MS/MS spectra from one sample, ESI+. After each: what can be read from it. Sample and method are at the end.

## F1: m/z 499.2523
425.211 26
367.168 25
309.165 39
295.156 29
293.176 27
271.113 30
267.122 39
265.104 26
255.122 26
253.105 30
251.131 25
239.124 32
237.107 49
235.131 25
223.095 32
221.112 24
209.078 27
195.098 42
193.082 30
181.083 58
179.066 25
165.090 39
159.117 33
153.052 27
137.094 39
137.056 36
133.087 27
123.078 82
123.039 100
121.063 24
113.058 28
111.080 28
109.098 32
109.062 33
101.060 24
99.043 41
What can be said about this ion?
Small ions: 165.090 C10H13O2+, 111.080 C7H11O+, 101.060 C5H9O2+. RT = 359 s

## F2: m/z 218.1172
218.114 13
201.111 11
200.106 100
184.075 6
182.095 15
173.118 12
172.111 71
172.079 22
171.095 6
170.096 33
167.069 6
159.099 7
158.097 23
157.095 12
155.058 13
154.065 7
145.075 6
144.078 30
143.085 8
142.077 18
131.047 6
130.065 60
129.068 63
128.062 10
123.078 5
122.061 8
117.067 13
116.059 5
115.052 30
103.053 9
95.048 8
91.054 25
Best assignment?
Mass differences fit H2O to 200.106, 2 H2O to 182.095, CH2O2 to 172.111. Tentative composition C13H16NO2+. This ion alone may not settle the call. RT = 181 s

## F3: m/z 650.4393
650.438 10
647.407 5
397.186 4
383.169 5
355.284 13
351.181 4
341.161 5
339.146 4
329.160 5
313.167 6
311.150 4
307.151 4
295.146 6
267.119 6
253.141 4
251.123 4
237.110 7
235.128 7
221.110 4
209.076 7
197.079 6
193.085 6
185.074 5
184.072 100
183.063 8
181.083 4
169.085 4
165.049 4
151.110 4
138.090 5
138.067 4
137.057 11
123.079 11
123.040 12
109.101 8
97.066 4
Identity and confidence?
Probably PC 25:1;O, C33H64NO9P, as [M+H]+. RT = 342 s

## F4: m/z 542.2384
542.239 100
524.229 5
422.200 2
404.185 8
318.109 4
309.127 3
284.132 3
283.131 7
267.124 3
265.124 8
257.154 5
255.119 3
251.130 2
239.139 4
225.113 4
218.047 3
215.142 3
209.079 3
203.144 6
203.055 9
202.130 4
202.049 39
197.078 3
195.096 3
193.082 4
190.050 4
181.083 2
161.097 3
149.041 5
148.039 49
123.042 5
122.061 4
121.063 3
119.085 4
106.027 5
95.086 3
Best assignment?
Small ions: 119.085 C9H11+. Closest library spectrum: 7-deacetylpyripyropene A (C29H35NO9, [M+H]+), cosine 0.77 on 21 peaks; too weak to name it. RT = 215 s

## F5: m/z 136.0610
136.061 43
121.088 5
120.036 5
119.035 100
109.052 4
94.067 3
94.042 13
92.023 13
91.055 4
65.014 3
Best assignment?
Mass differences fit NH3 to 119.035. Composition C4H10NO4+; not identified further. Possibly formed in the source. RT = 14 s

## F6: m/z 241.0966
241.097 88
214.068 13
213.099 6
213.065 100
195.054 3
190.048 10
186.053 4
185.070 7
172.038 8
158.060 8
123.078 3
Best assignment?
Mass differences fit C2H4 to 213.065. Candidate ion formulas, none certain: C14H13N2O2+ 0.67. If right, neutral C14H12N2O2, [M+H]+. RT = 153 s

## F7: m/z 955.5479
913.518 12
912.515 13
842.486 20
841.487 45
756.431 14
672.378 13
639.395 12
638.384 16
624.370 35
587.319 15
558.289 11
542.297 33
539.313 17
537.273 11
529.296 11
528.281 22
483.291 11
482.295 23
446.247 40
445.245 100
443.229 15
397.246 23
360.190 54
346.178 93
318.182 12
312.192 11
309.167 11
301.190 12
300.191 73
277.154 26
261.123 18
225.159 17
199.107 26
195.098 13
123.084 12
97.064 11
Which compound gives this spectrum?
Small ions: 97.064 C6H9O+. RT = 309 s

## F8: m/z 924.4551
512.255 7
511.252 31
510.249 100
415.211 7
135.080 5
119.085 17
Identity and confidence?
Small ions: 135.080 C9H11O+, 119.085 C9H11+. RT = 272 s

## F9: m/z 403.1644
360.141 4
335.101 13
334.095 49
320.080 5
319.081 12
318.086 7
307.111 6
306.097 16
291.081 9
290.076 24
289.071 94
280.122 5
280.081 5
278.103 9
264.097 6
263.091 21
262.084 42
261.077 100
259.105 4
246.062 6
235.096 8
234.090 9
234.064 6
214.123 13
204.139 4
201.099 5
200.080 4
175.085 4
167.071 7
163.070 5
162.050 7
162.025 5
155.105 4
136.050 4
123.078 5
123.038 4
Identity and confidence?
Candidate ion formulas, none certain: C16H27N4O6S+ 0.15. RT = 200 s

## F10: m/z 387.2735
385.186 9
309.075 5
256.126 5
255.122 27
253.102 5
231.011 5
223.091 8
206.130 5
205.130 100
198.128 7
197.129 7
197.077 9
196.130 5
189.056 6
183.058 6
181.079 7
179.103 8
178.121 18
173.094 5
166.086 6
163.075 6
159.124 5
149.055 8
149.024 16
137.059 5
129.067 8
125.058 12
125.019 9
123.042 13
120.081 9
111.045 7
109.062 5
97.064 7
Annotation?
Composition C20H36N4NaO2+; not identified further. This scan alone may not settle the call. RT = 195 s

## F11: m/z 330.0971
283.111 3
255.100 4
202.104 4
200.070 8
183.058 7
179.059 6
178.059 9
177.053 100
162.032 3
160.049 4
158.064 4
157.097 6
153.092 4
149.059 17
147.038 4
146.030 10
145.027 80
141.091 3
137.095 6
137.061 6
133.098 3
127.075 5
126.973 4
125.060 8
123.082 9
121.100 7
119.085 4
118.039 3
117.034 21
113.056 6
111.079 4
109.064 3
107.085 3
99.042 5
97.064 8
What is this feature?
Small ions: 157.097 C7H13N2O2+, 121.100 C9H13+, 97.064 C6H9O+. RT = 203 s

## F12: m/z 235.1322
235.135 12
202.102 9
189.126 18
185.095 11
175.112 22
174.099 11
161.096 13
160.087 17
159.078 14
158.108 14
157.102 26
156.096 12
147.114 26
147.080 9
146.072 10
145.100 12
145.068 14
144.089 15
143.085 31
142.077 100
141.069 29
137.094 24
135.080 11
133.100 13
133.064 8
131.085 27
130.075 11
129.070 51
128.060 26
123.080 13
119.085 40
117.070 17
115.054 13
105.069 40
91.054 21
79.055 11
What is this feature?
Mass differences fit CH2O2 to 189.126. Ion C14H19O3+, likely [M+H]+ of C14H18O3; structure open. Class: Pyrans. RT = 275 s.
Ranked candidates for C14H18O3 [M+H]+: CC=C(C)C=C(C)c1oc(=O)cc(OC)c1C 23%; Phomenin B, CC=C(C)C=C(C)c1cc(OC)c(C)c(=O)o1 10%; other 67%

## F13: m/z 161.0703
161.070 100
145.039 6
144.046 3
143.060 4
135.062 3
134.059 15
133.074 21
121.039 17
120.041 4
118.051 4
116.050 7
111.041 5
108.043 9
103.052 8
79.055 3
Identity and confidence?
Mass differences fit H2O to 143.060, HCN to 134.059, CO to 133.074. Tentative composition C9H9N2O+. The call may need more than this one scan. RT = 158 s.
Ranked candidates for C9H8N2O [M+H]+: 3-methylquinoxalin-6-ol, Cc1cnc2ccc(O)cc2n1 7%; 2-methylquinoxalin-6-ol, Cc1cnc2cc(O)ccc2n1 5%; 4-(Imidazol-1-yl)phenol, Oc1ccc(-n2ccnc2)cc1 3%; other 85%

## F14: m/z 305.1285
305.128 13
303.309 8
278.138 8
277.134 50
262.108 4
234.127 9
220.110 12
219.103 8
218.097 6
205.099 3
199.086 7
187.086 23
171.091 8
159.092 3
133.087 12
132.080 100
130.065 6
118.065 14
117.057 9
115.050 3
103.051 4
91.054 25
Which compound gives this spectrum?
[M+H]+ of C19H16N2O2; a weak lead is 3,6-dibenzylidene-1-methylpiperazine-2,5-dione, Cn1c(=Cc2ccccc2)c(O)nc(=Cc2ccccc2)c1=O or something close to it. RT = 266 s.
Ranked candidates for C19H16N2O2 [M+H]+: 3,6-dibenzylidene-1-methylpiperazine-2,5-dione, Cn1c(=Cc2ccccc2)c(O)nc(=Cc2ccccc2)c1=O 41%; other 59%

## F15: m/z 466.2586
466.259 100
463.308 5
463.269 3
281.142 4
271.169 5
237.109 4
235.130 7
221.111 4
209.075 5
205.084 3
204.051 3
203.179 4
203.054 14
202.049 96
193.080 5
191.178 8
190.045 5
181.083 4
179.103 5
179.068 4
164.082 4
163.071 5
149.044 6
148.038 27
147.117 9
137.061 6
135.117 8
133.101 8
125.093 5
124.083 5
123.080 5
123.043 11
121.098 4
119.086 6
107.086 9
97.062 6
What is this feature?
Ion C28H36NO5+, likely [M+H]+ of C28H35NO5; structure open. RT = 315 s.
Ranked candidates for C28H35NO5 [M+H]+: CCC1(C)C(OC(C)=O)CCC2(C)C3Cc4c(cc(-c5cccnc5)oc4=O)OC3(C)CCC12 30%; Pyripyropene F, CCC(=O)OC1CCC2(C)C3Cc4c(cc(-c5cccnc5)oc4=O)OC3(C)CCC2C1(C)C 30%; other 40%

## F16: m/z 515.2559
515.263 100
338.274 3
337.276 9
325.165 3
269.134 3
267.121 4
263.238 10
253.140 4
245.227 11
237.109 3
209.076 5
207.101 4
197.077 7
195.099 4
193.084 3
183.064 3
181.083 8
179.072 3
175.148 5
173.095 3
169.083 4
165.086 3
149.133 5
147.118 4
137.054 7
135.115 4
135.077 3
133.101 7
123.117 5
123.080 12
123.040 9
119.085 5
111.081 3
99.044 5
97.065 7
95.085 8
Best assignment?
Small ions: 133.101 C10H13+, 119.085 C9H11+, 95.085 C7H11+. RT = 282 s

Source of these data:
Mass spectrometer: impact HD
Preparation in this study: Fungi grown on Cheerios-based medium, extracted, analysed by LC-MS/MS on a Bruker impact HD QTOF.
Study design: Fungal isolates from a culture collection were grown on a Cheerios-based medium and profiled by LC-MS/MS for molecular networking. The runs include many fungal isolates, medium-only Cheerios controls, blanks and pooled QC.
Sample: method: LC-MS/MS, Bruker impact HD; run type: medium control; medium: Cheerios-based medium
Dataset: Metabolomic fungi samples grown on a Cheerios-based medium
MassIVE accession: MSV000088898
